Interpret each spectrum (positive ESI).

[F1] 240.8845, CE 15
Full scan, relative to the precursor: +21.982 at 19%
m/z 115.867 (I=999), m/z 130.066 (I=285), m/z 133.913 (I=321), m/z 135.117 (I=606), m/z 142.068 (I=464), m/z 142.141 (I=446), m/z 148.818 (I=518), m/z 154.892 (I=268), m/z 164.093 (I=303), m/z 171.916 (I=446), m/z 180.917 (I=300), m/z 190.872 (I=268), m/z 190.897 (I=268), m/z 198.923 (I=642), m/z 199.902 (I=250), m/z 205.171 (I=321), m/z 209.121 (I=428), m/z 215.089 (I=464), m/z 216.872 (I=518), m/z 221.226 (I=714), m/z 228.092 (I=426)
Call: No confident match or formula. RT = 20.9 min

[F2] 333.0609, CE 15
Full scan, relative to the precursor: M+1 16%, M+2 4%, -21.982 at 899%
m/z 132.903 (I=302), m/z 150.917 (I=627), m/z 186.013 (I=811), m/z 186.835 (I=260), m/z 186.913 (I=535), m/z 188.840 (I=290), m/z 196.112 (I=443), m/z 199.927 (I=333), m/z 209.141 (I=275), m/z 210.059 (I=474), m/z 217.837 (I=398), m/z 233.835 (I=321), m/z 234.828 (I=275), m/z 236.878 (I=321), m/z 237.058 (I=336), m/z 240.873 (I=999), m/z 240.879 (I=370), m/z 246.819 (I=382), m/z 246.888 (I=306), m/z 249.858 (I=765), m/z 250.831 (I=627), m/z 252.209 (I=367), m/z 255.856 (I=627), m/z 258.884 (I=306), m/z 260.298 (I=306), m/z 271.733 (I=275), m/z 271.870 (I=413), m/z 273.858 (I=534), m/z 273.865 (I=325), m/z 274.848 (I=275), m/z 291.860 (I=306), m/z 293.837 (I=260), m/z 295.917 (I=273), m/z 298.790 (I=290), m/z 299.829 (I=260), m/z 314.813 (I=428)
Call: Best ion formula, uncertain: C12H14N4NaO4S+. Another ion of the same compound would help confirm this. Some main peaks are unassigned, so the spectrum may be mixed. RT = 19.7 min

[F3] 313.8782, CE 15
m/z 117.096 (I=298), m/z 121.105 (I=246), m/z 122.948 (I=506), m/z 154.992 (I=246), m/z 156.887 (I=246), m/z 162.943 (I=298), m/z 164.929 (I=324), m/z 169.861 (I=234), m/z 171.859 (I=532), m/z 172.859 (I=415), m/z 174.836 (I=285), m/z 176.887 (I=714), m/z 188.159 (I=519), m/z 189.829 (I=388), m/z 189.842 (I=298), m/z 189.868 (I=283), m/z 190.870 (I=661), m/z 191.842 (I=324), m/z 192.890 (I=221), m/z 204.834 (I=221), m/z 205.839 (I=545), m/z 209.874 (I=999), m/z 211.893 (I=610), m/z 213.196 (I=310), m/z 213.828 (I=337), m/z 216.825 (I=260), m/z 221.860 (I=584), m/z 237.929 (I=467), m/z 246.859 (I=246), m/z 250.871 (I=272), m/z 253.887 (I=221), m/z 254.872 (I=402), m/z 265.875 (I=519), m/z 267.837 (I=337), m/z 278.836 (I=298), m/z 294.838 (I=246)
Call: Neutral losses: C2H6O to 267.837, CH4S to 265.875. The spectrum may be mixed. RT = 23.6 min

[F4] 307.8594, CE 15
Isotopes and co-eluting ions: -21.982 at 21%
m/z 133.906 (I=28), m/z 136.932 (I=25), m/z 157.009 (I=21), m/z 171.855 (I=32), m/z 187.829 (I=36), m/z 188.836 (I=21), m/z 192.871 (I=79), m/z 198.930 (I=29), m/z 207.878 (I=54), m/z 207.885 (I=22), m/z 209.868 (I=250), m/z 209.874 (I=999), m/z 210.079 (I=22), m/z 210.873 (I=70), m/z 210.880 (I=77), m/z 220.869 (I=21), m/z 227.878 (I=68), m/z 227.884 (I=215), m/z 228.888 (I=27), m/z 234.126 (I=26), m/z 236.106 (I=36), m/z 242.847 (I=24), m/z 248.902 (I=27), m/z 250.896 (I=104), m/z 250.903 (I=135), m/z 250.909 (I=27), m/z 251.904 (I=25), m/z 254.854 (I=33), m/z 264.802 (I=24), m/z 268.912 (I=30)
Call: Likely inorganic or metal-containing ion. This scan alone may not settle the call. RT = 16.4 min

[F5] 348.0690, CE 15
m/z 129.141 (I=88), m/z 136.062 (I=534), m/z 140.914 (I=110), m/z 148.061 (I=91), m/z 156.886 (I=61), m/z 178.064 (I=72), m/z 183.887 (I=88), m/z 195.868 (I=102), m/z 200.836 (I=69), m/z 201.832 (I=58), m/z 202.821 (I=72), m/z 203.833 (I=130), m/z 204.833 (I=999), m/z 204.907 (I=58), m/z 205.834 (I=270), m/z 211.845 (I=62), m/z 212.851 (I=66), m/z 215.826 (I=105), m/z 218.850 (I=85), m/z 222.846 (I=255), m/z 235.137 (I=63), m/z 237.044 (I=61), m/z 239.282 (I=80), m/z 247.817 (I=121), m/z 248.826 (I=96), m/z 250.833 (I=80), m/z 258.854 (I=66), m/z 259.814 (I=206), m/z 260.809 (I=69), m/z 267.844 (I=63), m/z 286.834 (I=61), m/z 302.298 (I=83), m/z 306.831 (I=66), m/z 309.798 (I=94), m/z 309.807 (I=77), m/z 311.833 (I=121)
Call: Best ion formula, uncertain: C10H15N5O7P+. The call may need more than this one scan. Some main peaks are unassigned, so the spectrum may be mixed. The spectrum may be mixed. RT = 17.6 min

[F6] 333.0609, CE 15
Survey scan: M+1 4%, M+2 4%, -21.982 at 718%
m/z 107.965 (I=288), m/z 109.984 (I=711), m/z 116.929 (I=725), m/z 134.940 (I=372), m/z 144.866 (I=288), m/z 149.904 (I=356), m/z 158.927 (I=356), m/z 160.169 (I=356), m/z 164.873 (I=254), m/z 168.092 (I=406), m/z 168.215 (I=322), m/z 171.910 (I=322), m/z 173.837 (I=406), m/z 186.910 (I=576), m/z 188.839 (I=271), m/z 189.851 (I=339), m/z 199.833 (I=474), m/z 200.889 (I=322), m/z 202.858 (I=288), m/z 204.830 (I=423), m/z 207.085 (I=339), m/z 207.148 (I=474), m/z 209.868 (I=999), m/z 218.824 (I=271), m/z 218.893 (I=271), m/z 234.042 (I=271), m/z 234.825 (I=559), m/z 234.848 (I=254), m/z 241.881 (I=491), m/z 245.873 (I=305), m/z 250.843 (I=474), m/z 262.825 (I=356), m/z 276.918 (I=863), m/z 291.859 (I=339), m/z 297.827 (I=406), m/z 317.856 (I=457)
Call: Best ion formula, uncertain: C12H14N4NaO4S+. Another ion of the same compound would help confirm this. Some main peaks are unassigned, so the spectrum may be mixed. RT = 18.8 min

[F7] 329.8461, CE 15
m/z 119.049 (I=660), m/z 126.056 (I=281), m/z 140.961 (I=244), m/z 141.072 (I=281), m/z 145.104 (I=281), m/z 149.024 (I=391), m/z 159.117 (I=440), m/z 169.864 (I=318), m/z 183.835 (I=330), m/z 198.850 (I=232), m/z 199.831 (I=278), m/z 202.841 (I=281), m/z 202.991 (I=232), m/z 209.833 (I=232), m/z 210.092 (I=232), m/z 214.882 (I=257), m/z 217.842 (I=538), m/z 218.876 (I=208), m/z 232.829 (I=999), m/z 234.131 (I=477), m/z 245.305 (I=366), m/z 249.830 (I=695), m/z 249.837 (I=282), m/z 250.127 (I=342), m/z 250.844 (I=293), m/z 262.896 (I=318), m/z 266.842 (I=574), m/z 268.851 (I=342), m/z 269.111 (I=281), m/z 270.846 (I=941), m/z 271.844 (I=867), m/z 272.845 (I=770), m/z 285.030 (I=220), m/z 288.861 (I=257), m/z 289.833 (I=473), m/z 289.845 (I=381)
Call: No annotation. The spectrum may be mixed. RT = 21.4 min

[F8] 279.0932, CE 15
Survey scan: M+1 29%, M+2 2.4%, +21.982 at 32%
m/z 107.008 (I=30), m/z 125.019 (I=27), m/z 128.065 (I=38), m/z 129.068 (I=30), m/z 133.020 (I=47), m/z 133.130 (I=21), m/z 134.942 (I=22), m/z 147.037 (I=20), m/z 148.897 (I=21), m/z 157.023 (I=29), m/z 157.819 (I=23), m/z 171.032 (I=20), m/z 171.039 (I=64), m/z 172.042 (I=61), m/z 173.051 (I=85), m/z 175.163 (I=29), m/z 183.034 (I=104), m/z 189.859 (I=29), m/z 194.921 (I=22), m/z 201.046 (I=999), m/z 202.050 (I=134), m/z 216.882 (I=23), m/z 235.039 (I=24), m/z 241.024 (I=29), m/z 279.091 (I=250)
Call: [M+H]+ of C18H15OP; best candidate, uncertain: Triphenylphosphine oxide, O=P(c1ccccc1)(c1ccccc1)c1ccccc1. This scan alone may not settle the call. RT = 18.5 min.
Candidates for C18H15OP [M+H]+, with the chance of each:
- Triphenylphosphine oxide, O=P(c1ccccc1)(c1ccccc1)c1ccccc1 (0.54)
- something else (0.46)

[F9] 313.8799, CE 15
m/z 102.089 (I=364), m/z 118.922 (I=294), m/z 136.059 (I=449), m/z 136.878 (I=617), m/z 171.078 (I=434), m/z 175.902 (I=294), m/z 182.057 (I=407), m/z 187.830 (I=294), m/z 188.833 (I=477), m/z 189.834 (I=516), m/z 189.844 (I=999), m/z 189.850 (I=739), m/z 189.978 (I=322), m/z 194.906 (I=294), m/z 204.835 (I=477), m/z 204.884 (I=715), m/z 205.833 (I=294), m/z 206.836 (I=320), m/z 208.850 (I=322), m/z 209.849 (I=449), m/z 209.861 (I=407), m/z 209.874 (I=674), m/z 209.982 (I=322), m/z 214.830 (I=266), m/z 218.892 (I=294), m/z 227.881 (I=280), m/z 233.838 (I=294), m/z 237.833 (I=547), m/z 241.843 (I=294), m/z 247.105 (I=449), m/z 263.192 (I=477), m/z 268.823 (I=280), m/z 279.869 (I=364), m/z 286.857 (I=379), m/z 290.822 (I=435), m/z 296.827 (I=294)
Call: No annotation. The spectrum may be mixed. RT = 20.9 min

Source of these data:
Mass spectrometer: Waters SYNAPT G2-S
